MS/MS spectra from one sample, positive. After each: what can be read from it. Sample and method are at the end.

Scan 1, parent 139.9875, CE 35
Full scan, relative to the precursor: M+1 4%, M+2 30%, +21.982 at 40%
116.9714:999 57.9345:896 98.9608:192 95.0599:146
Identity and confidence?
Reads as inorganic or metal-containing ion. RT = 454 s

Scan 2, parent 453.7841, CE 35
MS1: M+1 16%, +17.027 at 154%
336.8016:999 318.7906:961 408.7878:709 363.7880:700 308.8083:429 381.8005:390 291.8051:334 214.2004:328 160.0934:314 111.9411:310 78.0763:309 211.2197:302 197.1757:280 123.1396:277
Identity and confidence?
Reads as inorganic or metal-containing ion. RT = 452 s

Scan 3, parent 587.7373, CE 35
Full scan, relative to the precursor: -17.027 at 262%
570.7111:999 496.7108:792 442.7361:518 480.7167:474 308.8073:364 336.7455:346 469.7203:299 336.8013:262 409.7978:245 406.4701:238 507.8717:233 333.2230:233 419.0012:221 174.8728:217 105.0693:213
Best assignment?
Reads as inorganic or metal-containing ion. RT = 451 s

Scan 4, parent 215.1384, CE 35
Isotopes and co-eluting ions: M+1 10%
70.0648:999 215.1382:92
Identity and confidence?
Best ion formula, uncertain: C10H19N2O3+. RT = 449 s.
Fragment ions: 70.0648 C4H8N+ (loss of C6H11NO3) | 215.1382 precursor

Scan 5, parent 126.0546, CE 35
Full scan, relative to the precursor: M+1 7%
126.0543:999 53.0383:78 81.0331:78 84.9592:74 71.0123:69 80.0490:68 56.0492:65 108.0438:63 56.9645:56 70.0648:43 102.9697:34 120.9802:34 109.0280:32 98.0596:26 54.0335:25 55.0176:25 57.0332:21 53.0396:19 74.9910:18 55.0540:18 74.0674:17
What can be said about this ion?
Ion C6H8NO2+, likely [M+H]+ of C6H7NO2; structure open. RT = 453 s.
Possible structures for C6H7NO2 [M+H]+ (probability): 7-methyl-4H-1,4-oxazepin-5-one, CC1=CC(=O)NC=CO1 9% | 2-methyl-4H-1,4-oxazepin-5-one, CC1=CNC(=O)C=CO1 6% | Cc1occc(=O)c1N (in silico) 4% | 2-methyl-1,4-oxazepin-6-ol, CC1=CN=CC(O)=CO1 3% | Cc1c(N)occc1=O (in silico) 3% | other 75%
Fragment ions: 53.0383 C4H5+ (loss of C2H3NO2) | 54.0335 C3H4N+ (loss of C3H4O2) | 55.0176 C3H3O+ (loss of C3H5NO) | 55.0540 C4H7+ (loss of C2HNO2) | 56.0492 C3H6N+ (loss of C3H2O2) | 57.0332 C3H5O+ (loss of C3H3NO) | 70.0648 C4H8N+ (loss of C2O2) | 71.0123 C3H3O2+ (loss of C3H5N) | 80.0490 C5H6N+ (loss of CH2O2) | 81.0331 C5H5O+ (loss of CH3NO) | 98.0596 C5H8NO+ (loss of CO) | 108.0438 C6H6NO+ (loss of H2O) | 109.0280 C6H5O2+ (loss of NH3) | 126.0543 precursor

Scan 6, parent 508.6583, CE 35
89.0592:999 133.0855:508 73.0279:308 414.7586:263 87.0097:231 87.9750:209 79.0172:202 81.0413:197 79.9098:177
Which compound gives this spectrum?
No confident match or formula. The spectrum may be mixed. RT = 451 s

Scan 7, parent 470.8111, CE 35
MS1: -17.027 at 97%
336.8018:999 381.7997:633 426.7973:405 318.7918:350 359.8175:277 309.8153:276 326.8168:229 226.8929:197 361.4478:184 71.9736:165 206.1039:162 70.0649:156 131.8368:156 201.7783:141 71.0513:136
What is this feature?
Reads as inorganic or metal-containing ion. RT = 452 s

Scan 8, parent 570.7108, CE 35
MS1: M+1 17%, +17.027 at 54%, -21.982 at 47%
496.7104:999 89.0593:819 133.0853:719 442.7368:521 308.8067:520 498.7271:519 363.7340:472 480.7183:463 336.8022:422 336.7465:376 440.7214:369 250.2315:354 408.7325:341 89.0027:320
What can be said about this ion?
Reads as inorganic or metal-containing ion. This scan alone may not settle the call. RT = 449 s

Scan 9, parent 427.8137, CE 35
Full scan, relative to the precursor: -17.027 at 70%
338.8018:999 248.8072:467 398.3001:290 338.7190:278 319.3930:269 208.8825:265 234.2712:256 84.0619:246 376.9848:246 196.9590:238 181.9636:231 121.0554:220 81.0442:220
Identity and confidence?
Best ion formula, uncertain: C7H4BrKNO9S2+. This scan alone may not settle the call. Some main peaks are unassigned, so the spectrum may be mixed. RT = 451 s

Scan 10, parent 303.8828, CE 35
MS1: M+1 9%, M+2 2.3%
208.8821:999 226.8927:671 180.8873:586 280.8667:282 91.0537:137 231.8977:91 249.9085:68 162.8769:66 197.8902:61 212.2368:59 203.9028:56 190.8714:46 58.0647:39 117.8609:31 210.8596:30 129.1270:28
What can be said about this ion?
Reads as inorganic or metal-containing ion. RT = 453 s

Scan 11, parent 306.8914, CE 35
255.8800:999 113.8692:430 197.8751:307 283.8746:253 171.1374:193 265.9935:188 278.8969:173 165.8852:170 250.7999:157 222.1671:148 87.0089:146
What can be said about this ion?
Reads as inorganic or metal-containing ion. RT = 450 s

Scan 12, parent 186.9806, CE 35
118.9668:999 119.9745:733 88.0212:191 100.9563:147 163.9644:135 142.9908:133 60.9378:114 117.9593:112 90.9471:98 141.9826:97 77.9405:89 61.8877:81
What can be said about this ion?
Reads as inorganic or metal-containing ion. The spectrum may be mixed. RT = 450 s

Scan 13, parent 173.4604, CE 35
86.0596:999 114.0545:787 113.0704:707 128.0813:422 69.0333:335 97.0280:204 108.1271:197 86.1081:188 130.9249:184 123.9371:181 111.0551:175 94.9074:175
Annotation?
Unassigned. The spectrum may be mixed. RT = 453 s

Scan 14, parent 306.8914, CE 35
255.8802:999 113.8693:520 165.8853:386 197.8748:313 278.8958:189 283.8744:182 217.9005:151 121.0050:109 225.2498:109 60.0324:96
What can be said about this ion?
Reads as inorganic or metal-containing ion. RT = 454 s

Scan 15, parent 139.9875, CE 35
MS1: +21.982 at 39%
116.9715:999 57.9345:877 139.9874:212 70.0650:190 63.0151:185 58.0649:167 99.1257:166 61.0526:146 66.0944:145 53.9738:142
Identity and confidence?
Unassigned. RT = 450 s

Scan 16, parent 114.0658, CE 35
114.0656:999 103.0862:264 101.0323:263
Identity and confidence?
Composition C4H8N3O+; not identified further. This scan alone may not settle the call. The spectrum may be mixed. RT = 450 s

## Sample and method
Species: Homo sapiens
MS platform: Obitrap ID-X Tribrid
Run details: method: HILIC, positive ESI, metabolomics; clinical group: deceased body donor; time: 2-10 days (fresh, pre-placement); material: tibial bone; decomposition stage: Fresh
Data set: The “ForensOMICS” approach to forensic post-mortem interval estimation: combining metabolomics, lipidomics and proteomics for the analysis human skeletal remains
